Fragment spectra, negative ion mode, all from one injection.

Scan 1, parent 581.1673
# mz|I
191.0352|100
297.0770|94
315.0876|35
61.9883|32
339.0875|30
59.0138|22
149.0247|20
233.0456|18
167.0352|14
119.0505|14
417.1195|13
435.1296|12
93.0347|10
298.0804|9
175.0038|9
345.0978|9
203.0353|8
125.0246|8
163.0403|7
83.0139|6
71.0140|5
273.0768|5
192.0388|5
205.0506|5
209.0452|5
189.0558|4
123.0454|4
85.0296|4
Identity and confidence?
Candidate ion formulas, none certain: C31H25N4O8- 0.27. By mass alone: 125.0246 C6H5O3-, 93.0347 C6H5O-, 83.0139 C4H3O2-, 71.0140 C3H3O2-, 59.0138 C2H3O2-. CE 27.5.

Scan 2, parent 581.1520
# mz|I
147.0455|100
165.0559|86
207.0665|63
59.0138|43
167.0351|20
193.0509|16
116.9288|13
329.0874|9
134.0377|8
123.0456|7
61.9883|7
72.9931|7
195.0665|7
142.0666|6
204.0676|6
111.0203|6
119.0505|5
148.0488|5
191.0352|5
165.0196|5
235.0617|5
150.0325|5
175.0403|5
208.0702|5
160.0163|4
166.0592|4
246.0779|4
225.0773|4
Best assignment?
By mass alone: 142.0666 C10H8N-, 123.0456 C7H7O2-, 111.0203 C4H3N2O2-, 72.9931 C2HO3-, 59.0138 C2H3O2-. CE 27.5.

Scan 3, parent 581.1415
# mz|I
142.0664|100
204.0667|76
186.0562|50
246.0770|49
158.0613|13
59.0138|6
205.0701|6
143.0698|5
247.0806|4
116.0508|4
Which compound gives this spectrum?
By mass alone: 142.0664 C10H8N-, 59.0138 C2H3O2-. CE 27.5.

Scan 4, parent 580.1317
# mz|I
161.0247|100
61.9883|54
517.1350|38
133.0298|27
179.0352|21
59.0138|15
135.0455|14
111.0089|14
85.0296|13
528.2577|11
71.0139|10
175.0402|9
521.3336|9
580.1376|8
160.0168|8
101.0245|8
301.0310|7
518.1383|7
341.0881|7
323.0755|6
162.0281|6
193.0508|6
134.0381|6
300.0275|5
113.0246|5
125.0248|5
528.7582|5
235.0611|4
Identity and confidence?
By mass alone: 113.0246 C5H5O3-, 111.0089 C5H3O3-, 101.0245 C4H5O3-, 85.0296 C4H5O2-, 71.0139 C3H3O2-, 59.0138 C2H3O2-. CE 27.5.

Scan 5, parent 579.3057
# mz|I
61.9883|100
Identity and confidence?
Candidate ion formulas, none certain: C33H43N2O7- 0.08. CE 27.5.

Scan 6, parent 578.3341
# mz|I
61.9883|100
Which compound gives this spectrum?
Ion formula probably C32H44N5O5-. Estimated probability 0.62. CE 27.5.

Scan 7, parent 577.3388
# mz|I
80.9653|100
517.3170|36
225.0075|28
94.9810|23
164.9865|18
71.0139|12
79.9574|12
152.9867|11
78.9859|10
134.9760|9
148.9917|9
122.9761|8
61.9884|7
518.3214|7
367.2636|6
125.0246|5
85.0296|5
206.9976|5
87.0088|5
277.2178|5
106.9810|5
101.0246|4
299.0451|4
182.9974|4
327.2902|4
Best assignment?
By mass alone: 125.0246 C6H5O3-, 71.0139 C3H3O2-. CE 27.5.

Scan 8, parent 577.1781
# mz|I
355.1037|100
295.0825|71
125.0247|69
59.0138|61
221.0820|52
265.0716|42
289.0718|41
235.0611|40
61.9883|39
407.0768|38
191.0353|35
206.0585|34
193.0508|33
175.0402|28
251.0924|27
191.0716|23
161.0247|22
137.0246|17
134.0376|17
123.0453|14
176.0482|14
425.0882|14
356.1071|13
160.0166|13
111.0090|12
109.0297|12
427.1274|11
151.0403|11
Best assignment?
Candidate ion formulas, none certain: C25H29N4O12- 0.21. By mass alone: 125.0247 C6H5O3-, 123.0453 C7H7O2-, 111.0090 C5H3O3-, 109.0297 C6H5O2-, 59.0138 C2H3O2-. CE 27.5.

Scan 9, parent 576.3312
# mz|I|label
277.2173|100|C18H29O2-
502.2939|88|C25H45NO7P- (C3H6O2 lost)
59.0138|29|C2H3O2-
78.9591|28|O3P-
503.2971|15|
278.2208|11|
224.0694|11|C7H15NO5P-
61.9883|5|
152.9962|4|C3H6O5P-
168.0435|4|C4H11NO4P-
Best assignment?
C28H51NO9P-; most likely C26H48NO7P as [M+CH3COO]-. No structure assigned. Likely class: Glycerophospholipids. Estimated probability 0.85. CE 27.5.

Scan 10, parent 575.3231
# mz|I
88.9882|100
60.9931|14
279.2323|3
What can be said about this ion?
Candidate ion formulas, none certain: C33H43N4O5- 0.23. CE 27.5.

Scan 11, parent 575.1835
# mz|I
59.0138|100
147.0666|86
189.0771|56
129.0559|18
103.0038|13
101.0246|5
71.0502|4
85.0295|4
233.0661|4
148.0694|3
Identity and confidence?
Candidate ion formulas, none certain: C22H31N4O14- 0.39. By mass alone: 147.0666 C6H11O4-, 129.0559 C6H9O3-, 103.0038 C3H3O4-, 59.0138 C2H3O2-. CE 27.5.

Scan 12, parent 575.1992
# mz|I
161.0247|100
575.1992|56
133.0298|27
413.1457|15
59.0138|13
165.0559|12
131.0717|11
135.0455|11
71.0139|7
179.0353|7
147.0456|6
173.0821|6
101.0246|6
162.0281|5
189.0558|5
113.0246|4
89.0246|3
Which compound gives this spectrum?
Candidate ion formulas, none certain: C25H35O15- 0.40. By mass alone: 173.0821 C8H13O4-, 131.0717 C6H11O3-, 101.0246 C4H5O3-, 71.0139 C3H3O2-, 59.0138 C2H3O2-. CE 27.5.

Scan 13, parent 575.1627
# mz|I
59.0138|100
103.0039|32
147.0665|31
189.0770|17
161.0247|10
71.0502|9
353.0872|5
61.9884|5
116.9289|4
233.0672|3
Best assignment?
Candidate ion formulas, none certain: C25H27N4O12- 0.08. By mass alone: 147.0665 C6H11O4-, 103.0039 C3H3O4-, 71.0502 C4H7O-, 59.0138 C2H3O2-. CE 27.5.

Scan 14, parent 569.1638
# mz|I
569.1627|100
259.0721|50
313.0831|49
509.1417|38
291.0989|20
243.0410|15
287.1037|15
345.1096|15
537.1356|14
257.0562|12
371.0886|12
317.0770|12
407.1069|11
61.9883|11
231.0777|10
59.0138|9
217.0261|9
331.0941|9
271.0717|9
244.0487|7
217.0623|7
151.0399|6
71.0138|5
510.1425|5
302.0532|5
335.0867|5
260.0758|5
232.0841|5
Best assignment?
By mass alone: 151.0399 C8H7O3-, 71.0138 C3H3O2-, 59.0138 C2H3O2-. CE 27.5.

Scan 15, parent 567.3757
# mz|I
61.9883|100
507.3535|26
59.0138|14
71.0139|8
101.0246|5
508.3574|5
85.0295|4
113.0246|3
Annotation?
Ion formula probably C28H55O11-. Some main peaks are unassigned, so the spectrum may be mixed. CE 27.5.

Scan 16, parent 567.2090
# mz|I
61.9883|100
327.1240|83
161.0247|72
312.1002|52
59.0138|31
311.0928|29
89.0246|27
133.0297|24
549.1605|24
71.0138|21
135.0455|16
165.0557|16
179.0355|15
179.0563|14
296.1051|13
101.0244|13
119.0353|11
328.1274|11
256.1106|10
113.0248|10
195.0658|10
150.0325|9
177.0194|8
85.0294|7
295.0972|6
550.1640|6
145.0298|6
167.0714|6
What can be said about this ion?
Candidate ion formulas, none certain: C28H31N4O9- 0.22. By mass alone: 119.0353 C4H7O4-, 113.0248 C5H5O3-, 101.0244 C4H5O3-, 89.0246 C3H5O3-, 85.0294 C4H5O2-, 71.0138 C3H3O2-, 59.0138 C2H3O2-. Often a marker: 89.0246 (lactate); isomers are possible. CE 27.5.

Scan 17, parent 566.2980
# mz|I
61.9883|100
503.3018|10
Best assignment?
Ion formula probably C30H40N5O6-. Estimated probability 0.54. CE 27.5.

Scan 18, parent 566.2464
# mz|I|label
61.9883|100|
59.0138|69|C2H3O2-
485.2403|46|
485.3275|40|
71.0139|31|C3H3O2-
101.0246|25|C4H5O3-
485.7408|21|
89.0245|20|C3H5O3-
399.2387|19|C21H35O7-
404.2133|16|C15H34NO11-
113.0247|15|C5H5O3-
85.0296|12|C4H5O2-
486.3312|12|
423.3270|9|
119.0353|9|C4H7O4-
404.7144|8|
417.2495|7|C21H37O8-
161.0458|6|C6H9O5-
83.0139|6|C4H3O2-
73.0295|6|C3H5O2-
486.2438|5|
87.0089|4|C3H3O3-
179.0564|4|
143.0352|4|
459.2589|3|
95.0141|3|
125.0245|3|
What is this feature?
Ion formula probably C24H40NO14-. Estimated probability 0.51. CE 27.5.

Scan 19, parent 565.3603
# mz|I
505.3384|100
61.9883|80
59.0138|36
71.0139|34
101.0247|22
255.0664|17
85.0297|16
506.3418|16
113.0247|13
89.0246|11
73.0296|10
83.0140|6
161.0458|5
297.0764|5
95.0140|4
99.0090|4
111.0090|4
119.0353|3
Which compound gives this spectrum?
By mass alone: 113.0247 C5H5O3-, 101.0247 C4H5O3-, 89.0246 C3H5O3-, 85.0297 C4H5O2-, 83.0140 C4H3O2-, 73.0296 C3H5O2-, 71.0139 C3H3O2-, 59.0138 C2H3O2-. CE 27.5.

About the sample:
Study organism: Ziziphus jujuba
Acquired on: Q Exactive
Study: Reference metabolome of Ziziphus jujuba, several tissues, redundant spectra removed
